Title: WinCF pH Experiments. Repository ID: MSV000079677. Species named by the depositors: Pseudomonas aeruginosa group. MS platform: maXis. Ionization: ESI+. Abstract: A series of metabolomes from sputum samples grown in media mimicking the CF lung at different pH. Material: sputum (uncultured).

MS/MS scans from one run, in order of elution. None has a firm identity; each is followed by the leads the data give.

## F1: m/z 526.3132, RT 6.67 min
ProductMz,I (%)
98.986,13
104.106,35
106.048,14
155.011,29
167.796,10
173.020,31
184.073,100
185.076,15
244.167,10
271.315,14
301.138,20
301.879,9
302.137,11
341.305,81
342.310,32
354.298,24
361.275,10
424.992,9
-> A weak lead: LPS 18:0, C24H48NO9P, [M+H]+. (p = 0.58).
Annotated peaks: 104.106 C5H14NO+; 155.011 C3H8O5P+; 173.020 C3H10O6P+; 184.073 C5H15NO4P+; 302.137 C10H25NO7P+; 341.305 C21H41O3+ (loss of C3H8NO6P); 354.298 C21H40NO3+ (loss of C3H9O6P); 361.275 C23H37O3+ (loss of CH12NO6P)

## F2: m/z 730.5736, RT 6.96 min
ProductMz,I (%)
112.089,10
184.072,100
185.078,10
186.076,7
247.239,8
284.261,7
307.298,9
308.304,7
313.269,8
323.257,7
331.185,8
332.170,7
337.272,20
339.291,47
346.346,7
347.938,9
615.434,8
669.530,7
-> Ion formula probably C41H81NO7P+. (p = 0.84).
Annotated peaks: 184.072 C5H15NO4P+; 307.298 C21H39O+; 323.257 C20H35O3+; 331.185 C13H32O7P+; 337.272 C21H37O3+; 346.346 C24H44N+; 615.434 C34H64O7P+ (loss of C7H17N)

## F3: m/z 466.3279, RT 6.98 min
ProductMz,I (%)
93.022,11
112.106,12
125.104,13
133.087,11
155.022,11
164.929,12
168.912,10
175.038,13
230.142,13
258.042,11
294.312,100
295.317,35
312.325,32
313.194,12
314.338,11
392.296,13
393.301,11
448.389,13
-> The ion is C23H49NO6P+. This scan alone may not settle the call.

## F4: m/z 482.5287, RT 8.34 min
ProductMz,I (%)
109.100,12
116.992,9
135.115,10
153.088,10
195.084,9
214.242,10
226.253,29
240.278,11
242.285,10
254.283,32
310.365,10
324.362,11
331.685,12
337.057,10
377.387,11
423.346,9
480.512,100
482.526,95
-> Ranked ion formulas (unconfirmed): C32H68NO+ (score 0.34, explains 37%).

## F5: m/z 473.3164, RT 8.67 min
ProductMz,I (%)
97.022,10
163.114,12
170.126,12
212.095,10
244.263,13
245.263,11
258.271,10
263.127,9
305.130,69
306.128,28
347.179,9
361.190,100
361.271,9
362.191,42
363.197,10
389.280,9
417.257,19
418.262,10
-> C29H46O3P+; most likely C29H45O3P as [M+H]+. No structure assigned. This scan alone may not settle the call. (p = 0.80).
Annotated peaks: 305.130 C17H22O3P+ (loss of C12H24); 361.190 C21H30O3P+ (loss of C8H16); 417.257 C25H38O3P+ (loss of C4H8); 418.262 C25H39O3P+•
Possible structures for C29H45O3P [M+H]+ (probability): 0.24 bis(2,4-ditert-butylphenyl) methyl phosphite, COP(Oc1ccc(C(C)(C)C)cc1C(C)(C)C)Oc1ccc(C(C)(C)C)cc1C(C)(C)C; 0.07 CC(C)(C)c1ccc(OP(C)(=O)Oc2ccc(C(C)(C)C)cc2C(C)(C)C)c(C(C)(C)C)c1; 0.03 Cc1cc(C(C)(C)C)c(OP(O)Oc2ccc(C(C)(C)C)cc2C(C)(C)C)c(C(C)(C)C)c1; 0.66 other

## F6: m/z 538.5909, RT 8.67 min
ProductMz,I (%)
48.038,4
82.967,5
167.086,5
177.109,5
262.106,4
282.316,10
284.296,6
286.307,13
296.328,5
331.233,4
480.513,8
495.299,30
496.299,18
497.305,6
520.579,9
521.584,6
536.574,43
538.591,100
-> Ion formula probably C36H76NO+.

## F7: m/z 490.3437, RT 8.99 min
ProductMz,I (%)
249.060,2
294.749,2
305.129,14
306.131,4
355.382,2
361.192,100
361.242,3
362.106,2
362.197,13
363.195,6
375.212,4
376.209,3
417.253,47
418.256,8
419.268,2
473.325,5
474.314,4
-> Ion formula probably C29H49NO3P+. (p = 0.52).
Annotated peaks: 305.129 C17H22O3P+ (loss of C12H27N); 361.192 C21H30O3P+ (loss of C8H19N); 417.253 C25H38O3P+ (loss of C4H11N)
Possible structures for C29H45O3P [M+NH4]+ (probability): 0.24 CC(C)(C)c1ccc(OP(C)(=O)Oc2ccc(C(C)(C)C)cc2C(C)(C)C)c(C(C)(C)C)c1; 0.07 bis(2,4-ditert-butylphenyl) methyl phosphite, COP(Oc1ccc(C(C)(C)C)cc1C(C)(C)C)Oc1ccc(C(C)(C)C)cc1C(C)(C)C; 0.69 other

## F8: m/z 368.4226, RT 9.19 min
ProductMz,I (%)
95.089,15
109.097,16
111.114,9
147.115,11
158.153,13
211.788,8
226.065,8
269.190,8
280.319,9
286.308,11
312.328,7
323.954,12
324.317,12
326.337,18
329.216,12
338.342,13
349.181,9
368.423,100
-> Ion formula probably C25H54N+. This scan alone may not settle the call. Much of the strong signal is not assigned to this ion.

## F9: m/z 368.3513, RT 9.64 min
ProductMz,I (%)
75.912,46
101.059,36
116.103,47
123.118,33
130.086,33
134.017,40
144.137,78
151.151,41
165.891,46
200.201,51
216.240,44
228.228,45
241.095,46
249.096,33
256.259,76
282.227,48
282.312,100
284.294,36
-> Ion formula probably C23H46NO2+.

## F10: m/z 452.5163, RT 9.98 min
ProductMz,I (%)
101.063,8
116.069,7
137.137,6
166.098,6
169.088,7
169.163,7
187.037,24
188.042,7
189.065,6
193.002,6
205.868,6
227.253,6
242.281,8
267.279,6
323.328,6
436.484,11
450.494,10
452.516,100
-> Ion formula probably C31H66N+. This scan alone may not settle the call.

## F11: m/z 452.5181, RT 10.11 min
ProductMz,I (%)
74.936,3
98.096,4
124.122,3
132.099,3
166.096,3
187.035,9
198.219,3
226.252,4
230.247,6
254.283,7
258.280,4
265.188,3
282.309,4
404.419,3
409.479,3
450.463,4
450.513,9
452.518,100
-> Ion formula probably C31H66N+. This scan alone may not settle the call.

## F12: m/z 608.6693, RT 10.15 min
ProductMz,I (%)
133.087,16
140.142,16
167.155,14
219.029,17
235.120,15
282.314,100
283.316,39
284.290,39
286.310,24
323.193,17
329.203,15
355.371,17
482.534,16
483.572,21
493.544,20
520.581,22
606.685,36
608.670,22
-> Ion formula probably C41H86NO+. Much of the strong signal is not assigned to this ion.

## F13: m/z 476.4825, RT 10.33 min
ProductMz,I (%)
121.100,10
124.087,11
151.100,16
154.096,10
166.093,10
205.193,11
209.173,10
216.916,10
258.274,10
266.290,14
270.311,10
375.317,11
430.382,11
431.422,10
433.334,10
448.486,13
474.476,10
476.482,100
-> Ion formula probably C32H62NO+.

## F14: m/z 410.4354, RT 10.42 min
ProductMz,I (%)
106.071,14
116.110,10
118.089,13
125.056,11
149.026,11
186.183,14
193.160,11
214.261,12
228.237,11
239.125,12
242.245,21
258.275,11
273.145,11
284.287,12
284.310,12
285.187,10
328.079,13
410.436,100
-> Ion formula probably C27H56NO+. Much of the strong signal is not assigned to this ion.

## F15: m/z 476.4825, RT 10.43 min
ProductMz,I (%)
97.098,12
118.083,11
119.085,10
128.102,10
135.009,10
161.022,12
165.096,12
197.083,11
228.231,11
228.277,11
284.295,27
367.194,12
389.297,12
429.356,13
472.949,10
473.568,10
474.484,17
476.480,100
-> Ion formula probably C32H62NO+. This scan alone may not settle the call.

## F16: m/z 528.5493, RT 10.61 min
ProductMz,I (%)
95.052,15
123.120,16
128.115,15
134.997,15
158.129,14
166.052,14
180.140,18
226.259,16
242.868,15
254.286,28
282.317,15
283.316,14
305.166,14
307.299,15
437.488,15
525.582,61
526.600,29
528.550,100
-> Losses from the precursor: C3H9NO2 to 437.488.

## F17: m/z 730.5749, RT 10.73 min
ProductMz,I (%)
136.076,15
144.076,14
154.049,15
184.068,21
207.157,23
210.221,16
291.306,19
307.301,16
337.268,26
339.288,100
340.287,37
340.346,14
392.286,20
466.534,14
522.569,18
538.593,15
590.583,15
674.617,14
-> C41H81NO7P+; most likely C41H77O7P as [M+NH4]+. No structure assigned. (p = 0.75).
Annotated peaks: 154.049 C7H8NO3+; 210.221 C14H28N+; 291.306 C21H39+; 307.301 C21H39O+; 339.288 C21H39O3+; 466.534 C32H68N+; 538.593 C36H76NO+ (loss of C5H5O6P); 590.583 C39H76NO2+ (loss of C2H5O5P)

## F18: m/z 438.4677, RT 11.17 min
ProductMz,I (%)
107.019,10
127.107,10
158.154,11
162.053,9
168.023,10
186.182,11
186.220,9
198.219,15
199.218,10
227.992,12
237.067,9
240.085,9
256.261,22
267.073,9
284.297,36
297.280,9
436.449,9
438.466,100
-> Ion formula probably C29H60NO+.

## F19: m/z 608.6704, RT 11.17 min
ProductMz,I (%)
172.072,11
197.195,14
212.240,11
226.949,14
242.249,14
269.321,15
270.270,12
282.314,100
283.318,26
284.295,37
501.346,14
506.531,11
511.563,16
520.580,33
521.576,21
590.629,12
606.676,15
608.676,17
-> Ion formula probably C41H86NO+. Much of the strong signal is not assigned to this ion.

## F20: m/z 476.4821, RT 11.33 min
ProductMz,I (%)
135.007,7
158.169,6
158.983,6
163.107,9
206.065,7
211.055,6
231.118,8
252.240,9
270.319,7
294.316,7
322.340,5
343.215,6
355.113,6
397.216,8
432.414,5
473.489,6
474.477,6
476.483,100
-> Ion formula probably C30H63NNaO+. Another ion of the same compound would help confirm this.

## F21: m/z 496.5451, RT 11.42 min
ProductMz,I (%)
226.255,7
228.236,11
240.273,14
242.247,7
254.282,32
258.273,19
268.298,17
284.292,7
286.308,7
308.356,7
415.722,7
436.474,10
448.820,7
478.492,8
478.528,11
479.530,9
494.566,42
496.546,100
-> Ion formula probably C33H70NO+.

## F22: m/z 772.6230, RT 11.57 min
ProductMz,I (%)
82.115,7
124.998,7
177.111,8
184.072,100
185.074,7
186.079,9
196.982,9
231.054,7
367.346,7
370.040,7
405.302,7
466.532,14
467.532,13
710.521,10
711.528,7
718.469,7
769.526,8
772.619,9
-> Probably PC O-36:2, C44H86NO7P, as [M+H]+. This scan alone may not settle the call. (p = 0.74).
Annotated peaks: 184.072 C5H15NO4P+; 466.532 C32H68N+; 772.619 C44H87NO7P+ precursor

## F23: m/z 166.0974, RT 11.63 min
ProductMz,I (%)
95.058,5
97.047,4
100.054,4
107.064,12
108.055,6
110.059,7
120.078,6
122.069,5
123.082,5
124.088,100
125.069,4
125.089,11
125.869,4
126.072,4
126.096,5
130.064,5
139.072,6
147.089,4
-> The ion is C8H12N3O+. This scan alone may not settle the call.

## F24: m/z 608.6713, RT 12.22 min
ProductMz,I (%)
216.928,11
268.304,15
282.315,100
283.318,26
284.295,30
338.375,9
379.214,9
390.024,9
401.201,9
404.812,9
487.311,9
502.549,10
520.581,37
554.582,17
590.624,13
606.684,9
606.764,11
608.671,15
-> Ion formula probably C41H86NO+. (p = 0.82).
Annotated peaks: 282.315 C19H40N+; 284.295 C18H38NO+; 520.581 C36H74N+ (loss of C5H12O); 608.671 C41H86NO+ precursor

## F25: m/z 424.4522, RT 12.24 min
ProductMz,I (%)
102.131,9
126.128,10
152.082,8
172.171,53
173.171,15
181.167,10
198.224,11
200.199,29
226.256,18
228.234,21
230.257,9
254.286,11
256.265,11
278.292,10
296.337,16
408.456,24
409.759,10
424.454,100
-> Fragments with one fitting formula: 126.128 C8H16N+.

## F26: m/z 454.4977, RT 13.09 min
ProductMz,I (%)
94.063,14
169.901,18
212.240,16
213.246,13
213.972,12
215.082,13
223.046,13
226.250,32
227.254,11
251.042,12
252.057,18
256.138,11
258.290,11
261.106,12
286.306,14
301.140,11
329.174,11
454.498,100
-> Ion formula probably C30H64NO+. This scan alone may not settle the call. Much of the strong signal is not assigned to this ion.
